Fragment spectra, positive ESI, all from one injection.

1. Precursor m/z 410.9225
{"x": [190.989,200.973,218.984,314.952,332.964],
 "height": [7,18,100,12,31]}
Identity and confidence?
Likely inorganic or metal-containing ion. Retention 0.6 min.

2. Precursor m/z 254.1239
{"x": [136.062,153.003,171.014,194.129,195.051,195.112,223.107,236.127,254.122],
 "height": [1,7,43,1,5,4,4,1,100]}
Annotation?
Best ion formula, uncertain: C9H20NO7+. Another ion of the same compound would help confirm this. Retention 1.0 min.

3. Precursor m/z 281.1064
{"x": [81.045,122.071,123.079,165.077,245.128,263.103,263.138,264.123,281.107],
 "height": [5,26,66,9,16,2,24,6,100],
 "annotation": ["C4H5N2+","C6H8N3+","C6H9N3+•","C7H9N4O+","","","","","C12H17N4O2S+ precursor"]}
What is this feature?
Likely formula C12H16N4O2S ([M+H]+, ion C12H17N4O2S+). Retention 1.9 min.
Structure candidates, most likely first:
- Cc1ncc(Cn2c(C)c(CCO)sc2=O)c(N)n1 as [M+H]+ (37%)
- Cc1ncc(C[n+]2csc(C(O)CO)c2C)c(N)n1 as [M]+ (9%)
- something else (54%)

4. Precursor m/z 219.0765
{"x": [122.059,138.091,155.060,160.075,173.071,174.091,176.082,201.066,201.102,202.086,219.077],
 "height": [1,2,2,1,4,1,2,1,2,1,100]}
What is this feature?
Best ion formula, uncertain: C11H11N2O3+. Retention 2.1 min.

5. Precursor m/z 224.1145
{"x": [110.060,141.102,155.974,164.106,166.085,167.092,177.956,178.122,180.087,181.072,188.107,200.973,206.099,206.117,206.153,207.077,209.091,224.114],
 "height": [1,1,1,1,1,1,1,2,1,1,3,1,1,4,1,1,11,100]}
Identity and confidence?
Low-mass fragments fit 141.102 C7H13N2O+. Retention 2.3 min.

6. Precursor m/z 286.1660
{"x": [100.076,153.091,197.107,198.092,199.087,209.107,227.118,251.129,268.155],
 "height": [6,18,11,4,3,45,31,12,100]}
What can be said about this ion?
Neutral losses: H2O to 268.155, H2O + NH3 to 251.129. Low-mass fragments fit 153.091 C9H13O2+, 100.076 C5H10NO+. Retention 2.3 min.

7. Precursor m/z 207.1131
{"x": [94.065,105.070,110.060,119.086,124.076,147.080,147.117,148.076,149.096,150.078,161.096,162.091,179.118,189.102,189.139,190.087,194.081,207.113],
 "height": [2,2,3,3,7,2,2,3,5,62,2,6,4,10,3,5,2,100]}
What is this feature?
Composition C11H15N2O2+; not identified further. Another ion of the same compound would help confirm this. Retention 2.7 min.

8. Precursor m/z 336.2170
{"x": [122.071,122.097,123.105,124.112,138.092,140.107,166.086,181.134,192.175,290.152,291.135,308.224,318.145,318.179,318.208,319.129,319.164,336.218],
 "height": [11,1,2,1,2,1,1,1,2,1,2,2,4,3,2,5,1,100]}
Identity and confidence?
Low-mass fragments fit 166.086 C9H12NO2+, 140.107 C8H14NO+, 138.092 C8H12NO+, 124.112 C8H14N+, 122.097 C8H12N+, 122.071 C6H8N3+. Retention 2.8 min.

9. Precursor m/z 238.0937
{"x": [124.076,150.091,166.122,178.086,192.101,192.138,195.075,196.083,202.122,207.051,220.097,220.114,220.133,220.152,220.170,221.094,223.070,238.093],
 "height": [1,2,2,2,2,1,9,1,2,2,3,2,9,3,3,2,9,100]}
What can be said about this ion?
Neutral losses: CH5N to 207.051, C2H2O to 196.083. Retention 2.8 min.

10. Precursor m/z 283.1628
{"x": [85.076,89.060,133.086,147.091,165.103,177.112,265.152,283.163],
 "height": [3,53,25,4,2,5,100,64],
 "annotation": ["","C4H9O2+","C6H13O3+","C9H11N2+","","C8H17O4+","C12H22N2NaO3+ (loss of H2O)","C12H24N2NaO4+ precursor"]}
Best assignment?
Likely formula C12H24N2O4 ([M+Na]+, ion C12H24N2NaO4+). Retention 2.9 min.

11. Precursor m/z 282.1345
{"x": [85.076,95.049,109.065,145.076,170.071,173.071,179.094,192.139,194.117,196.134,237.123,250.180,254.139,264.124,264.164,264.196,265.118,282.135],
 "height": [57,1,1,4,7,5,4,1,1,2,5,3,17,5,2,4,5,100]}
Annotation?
Neutral losses: CO to 254.139. Low-mass fragments fit 170.071 C10H8N3+, 145.076 C9H9N2+, 85.076 C4H9N2+. Retention 3.0 min.

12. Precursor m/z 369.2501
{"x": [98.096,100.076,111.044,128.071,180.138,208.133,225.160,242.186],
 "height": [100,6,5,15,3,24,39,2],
 "annotation": ["C6H12N+","C5H10NO+","C6H7O2+","C6H10NO2+","","C12H18NO2+","C12H21N2O2+",""]}
What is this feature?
Best ion formula, uncertain: C18H33N4O4+. Retention 3.4 min.
Structure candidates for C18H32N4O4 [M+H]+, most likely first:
- NC(=O)CCCCC(=O)NC1(NC(=O)CCCCC(N)=O)CCCCC1 (in silico) (14%)
- something else (86%)

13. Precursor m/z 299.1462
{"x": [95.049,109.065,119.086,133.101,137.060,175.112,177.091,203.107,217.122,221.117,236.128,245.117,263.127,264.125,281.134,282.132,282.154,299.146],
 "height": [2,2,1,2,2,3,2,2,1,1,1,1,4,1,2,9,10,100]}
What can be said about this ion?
Best ion formula, uncertain: C13H24NaO6+. Another ion of the same compound would help confirm this. Retention 3.7 min.

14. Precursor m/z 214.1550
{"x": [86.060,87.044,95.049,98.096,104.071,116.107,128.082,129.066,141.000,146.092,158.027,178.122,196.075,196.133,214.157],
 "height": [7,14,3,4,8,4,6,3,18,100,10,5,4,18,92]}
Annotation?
Neutral losses: C5H8 to 146.092. Low-mass fragments fit 146.092 C5H12N3O2+, 128.082 C5H10N3O+, 104.071 C4H10NO2+, 87.044 C4H7O2+, 86.060 C4H8NO+. Ranked ion formulas (unconfirmed): C10H20N3O2+, score 0.15. Retention 3.7 min.

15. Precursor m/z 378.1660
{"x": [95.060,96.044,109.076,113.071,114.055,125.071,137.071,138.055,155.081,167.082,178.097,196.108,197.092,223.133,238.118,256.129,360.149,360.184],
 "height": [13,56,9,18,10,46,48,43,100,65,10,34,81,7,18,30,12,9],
 "annotation": ["C5H7N2+","C5H6NO+","C6H9N2+","C5H9N2O+","C5H8NO2+","C6H9N2O+","C7H9N2O+","C7H8NO2+","C7H11N2O2+","C8H11N2O2+","C9H12N3O+","C9H14N3O2+","C9H13N2O3+","C13H19O3+","C11H16N3O3+","C11H18N3O4+","",""]}
Annotation?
Best ion formula, uncertain: C18H24N3O6+. Retention 4.0 min.

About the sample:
Source given for the study: environmental samples
Acquired on: Q Exactive
Preparation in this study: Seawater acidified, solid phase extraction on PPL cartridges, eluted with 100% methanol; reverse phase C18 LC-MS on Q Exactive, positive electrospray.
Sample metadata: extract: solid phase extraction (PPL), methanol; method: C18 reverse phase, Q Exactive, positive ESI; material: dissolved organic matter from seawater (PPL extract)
Data set: Lab ETNP 2017 and 2018
Repository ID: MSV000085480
